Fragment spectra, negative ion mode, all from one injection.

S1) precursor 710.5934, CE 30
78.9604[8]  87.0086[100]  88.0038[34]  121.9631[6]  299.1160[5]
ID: Ranked ion formulas (unconfirmed): C42H80NO7- 0.80. Under C42H80NO7-: main product ions: 88.0038 C2H2NO3-, 87.0086 C3H3O3-. Retention time: 17.2 min.

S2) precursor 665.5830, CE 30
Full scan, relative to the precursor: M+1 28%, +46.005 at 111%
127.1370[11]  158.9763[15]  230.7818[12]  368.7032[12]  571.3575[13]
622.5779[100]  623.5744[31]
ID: Reads as inorganic or metal-containing ion. Retention time: 17.3 min.

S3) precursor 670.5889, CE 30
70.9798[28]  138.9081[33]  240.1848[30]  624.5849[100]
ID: Best ion formula, uncertain: C40H78NO6-. The selected precursor is its M+2 isotope peak. Retention time: 17.3 min.

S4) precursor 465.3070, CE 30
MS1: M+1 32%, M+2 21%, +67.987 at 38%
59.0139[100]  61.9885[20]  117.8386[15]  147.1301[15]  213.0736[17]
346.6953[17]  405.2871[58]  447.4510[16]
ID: Neutral losses: C2H4O2 to 405.2871. Retention time: 17.3 min.

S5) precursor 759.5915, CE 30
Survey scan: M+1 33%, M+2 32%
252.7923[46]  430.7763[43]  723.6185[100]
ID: Composition C44H84ClO7-; not identified further. This ion alone may not settle the call. Retention time: 17.3 min.

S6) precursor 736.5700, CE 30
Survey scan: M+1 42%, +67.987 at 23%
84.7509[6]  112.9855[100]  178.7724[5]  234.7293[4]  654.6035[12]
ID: Likely the lipid Cer 39:1;O3 (C39H77NO4, [M+CF3COO]-). This ion alone may not settle the call. Retention time: 17.3 min.
Peaks: 112.9855: C2F3O2-

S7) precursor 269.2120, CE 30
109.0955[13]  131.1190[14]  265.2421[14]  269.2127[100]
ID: Composition C16H29O3-; not identified further. This scan alone may not settle the call. The spectrum may be mixed. Retention time: 17.3 min.

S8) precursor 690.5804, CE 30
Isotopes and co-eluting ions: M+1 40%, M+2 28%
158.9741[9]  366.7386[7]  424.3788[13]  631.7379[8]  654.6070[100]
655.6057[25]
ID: Composition C40H81ClNO5-; not identified further. This scan alone may not settle the call. Retention time: 17.3 min.

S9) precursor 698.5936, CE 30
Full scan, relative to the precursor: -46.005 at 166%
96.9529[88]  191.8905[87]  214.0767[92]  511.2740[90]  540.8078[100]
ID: Reads as inorganic or metal-containing ion. Retention time: 17.4 min.

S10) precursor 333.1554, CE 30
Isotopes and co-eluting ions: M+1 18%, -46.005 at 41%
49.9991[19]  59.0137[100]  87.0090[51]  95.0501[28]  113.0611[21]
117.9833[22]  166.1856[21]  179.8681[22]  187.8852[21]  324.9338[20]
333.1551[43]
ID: Best ion formula, uncertain: C15H25O8-. This scan alone may not settle the call. Retention time: 17.4 min.
Peaks: 59.0137: C2H3O2-; 87.0090: C3H3O3-; 95.0501: C6H7O-; 113.0611: C6H9O2-; 333.1551: C15H25O8- (precursor)

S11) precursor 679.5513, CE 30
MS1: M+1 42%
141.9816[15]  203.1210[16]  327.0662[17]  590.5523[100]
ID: Reads as inorganic or metal-containing ion. Retention time: 17.4 min.

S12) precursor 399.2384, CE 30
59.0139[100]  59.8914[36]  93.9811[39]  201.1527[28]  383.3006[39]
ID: Composition C21H35O7-; not identified further. Much of the strong signal is not assigned to this ion. The spectrum may be mixed. Retention time: 17.4 min.

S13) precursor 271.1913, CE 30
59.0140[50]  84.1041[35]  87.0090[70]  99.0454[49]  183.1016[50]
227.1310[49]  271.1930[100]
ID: Best ion formula, uncertain: C15H27O4-. The spectrum may be mixed. Retention time: 17.5 min.
Peaks: 59.0140: C2H3O2-; 87.0090: C3H3O3-; 99.0454: C5H7O2-; 271.1930: C15H27O4- (precursor)

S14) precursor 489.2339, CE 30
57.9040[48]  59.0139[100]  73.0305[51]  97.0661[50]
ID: Best ion formula, uncertain: C23H37O11-. The spectrum may be mixed. Retention time: 17.5 min.
Peaks: 59.0139: C2H3O2-; 73.0305: C3H5O2-; 97.0661: C6H9O-

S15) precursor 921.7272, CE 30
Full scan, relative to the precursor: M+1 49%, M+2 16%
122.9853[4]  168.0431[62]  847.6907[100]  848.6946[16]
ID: Tentatively the lipid SM 43:0;O4 (C48H99N2O8P, [M+CH3COO]-). Retention time: 17.5 min.
Peaks: 122.9853: C2H4O4P-; 168.0431: C4H11NO4P-; 847.6907: C47H96N2O8P-

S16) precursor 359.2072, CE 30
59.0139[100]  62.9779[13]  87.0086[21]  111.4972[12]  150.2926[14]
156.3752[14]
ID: Best ion formula, uncertain: C18H31O7-. The spectrum may be mixed. Retention time: 17.6 min.
Peaks: 59.0139: C2H3O2-; 87.0086: C3H3O3-

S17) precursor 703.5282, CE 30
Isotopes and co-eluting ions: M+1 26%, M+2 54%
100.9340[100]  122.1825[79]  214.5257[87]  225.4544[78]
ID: Best ion formula, uncertain: C40H76ClO7-. This ion alone may not settle the call. Much of the strong signal is not assigned to this ion. Retention time: 17.6 min.

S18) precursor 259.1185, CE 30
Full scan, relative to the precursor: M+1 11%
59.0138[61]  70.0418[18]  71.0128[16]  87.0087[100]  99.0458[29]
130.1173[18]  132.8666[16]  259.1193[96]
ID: Likely formula C11H18O4 ([M+HCOO]-, ion C12H19O6-). Retention time: 17.6 min.
Peaks: 59.0138: C2H3O2-; 87.0087: C3H3O3-; 99.0458: C5H7O2-; 259.1193: C12H19O6- (precursor)

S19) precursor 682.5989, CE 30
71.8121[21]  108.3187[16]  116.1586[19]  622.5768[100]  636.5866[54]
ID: Best ion formula, uncertain: C41H80NO6-. The spectrum may be mixed. Retention time: 17.6 min.

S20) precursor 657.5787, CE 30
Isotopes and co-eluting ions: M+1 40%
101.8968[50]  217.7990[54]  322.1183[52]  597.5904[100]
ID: Reads as inorganic or metal-containing ion. Retention time: 17.7 min.

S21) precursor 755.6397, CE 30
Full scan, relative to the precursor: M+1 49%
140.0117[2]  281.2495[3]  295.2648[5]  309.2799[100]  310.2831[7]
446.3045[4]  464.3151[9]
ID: Ranked ion formulas (unconfirmed): C45H87O8- 0.80. Under C45H87O8-: fragment formulas: 309.2799 C20H37O2-, 295.2648 C19H35O2-. Retention time: 17.7 min.

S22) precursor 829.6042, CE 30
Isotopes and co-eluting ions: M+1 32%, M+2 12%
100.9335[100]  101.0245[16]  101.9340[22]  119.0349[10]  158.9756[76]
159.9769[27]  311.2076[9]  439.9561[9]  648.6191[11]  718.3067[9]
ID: Unassigned. Retention time: 17.7 min.

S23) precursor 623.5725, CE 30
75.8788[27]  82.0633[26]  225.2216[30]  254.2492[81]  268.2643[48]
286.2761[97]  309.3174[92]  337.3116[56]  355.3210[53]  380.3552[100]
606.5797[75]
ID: Best ion formula, uncertain: C38H75N2O4-. The spectrum may be mixed. Retention time: 17.7 min.
Peaks: 225.2216: C15H29O-; 254.2492: C16H32NO-; 268.2643: C17H34NO-; 286.2761: C17H36NO2-; 337.3116: C22H41O2-; 355.3210: C22H43O3-

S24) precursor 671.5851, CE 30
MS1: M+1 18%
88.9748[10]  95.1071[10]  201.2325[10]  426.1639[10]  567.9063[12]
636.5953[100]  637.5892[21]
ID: Reads as inorganic or metal-containing ion. Retention time: 17.8 min.

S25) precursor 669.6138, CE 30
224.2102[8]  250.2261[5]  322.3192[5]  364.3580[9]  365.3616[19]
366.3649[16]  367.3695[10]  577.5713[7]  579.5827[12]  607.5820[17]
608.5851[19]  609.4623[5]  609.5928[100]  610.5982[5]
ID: Ranked ion formulas (unconfirmed): C40H81N2O5- 0.40. Neutral losses: C2H4O2 to 609.5928. The spectrum may be mixed. Retention time: 17.8 min.

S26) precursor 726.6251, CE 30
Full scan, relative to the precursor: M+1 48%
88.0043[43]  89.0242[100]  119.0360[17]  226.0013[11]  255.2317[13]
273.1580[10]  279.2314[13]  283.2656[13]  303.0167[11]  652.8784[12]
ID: Not annotated. Retention time: 17.8 min.

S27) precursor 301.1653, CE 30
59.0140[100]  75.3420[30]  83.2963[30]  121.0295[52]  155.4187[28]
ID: Best ion formula, uncertain: C15H25O6-. The spectrum may be mixed. Retention time: 17.8 min.
Peaks: 59.0140: C2H3O2-; 121.0295: C7H5O2-

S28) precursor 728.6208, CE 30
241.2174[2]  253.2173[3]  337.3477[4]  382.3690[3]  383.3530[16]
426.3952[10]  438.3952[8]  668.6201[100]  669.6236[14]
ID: Ranked ion formulas (unconfirmed): C46H82NO5- 0.23. Retention time: 17.9 min.

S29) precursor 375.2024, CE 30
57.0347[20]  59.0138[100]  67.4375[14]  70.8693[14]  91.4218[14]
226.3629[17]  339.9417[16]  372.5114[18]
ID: Best ion formula, uncertain: C18H31O8-. The spectrum may be mixed. Retention time: 17.9 min.
Peaks: 57.0347: C3H5O-; 59.0138: C2H3O2-

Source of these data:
Organism or sample type: Caenorhabditis elegans
Instrument: Thermo Orbitrap ID-X Tribrid
Method: negative mode lipidomics, C18
Time: day 1 adult
Genotype: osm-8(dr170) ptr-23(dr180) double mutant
Material: whole worms (day 1 adults)
Medium: NGM plates with OP50, 51 mM NaCl
This injection: sample source: C.Elegans tissue
Title: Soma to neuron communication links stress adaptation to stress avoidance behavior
